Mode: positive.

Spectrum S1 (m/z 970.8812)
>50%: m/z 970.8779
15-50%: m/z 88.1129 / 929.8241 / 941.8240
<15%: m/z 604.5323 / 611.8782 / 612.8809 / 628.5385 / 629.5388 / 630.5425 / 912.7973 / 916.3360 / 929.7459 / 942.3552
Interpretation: Best ion formula, uncertain: C62H116NO6+. A better scan would help confirm this. Observed at 10.5 min.

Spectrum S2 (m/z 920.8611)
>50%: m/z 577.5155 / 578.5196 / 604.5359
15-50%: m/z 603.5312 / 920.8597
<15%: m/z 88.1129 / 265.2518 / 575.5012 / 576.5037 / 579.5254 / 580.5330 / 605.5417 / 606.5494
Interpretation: Best ion formula, uncertain: C58H114NO6+. A better scan would help confirm this. Observed at 10.7 min.

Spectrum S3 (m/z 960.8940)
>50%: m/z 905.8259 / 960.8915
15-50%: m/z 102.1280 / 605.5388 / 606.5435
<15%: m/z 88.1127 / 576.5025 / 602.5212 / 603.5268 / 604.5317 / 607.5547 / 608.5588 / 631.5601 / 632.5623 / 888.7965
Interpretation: Best ion formula, uncertain: C61H118NO6+. Observed at 10.7 min.

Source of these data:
Organism: Homo sapiens
Sample: material: plasma
Title: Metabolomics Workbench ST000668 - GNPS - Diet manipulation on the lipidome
Tags: Metabolomics Workbench, ST000668, MS analysis
MassIVE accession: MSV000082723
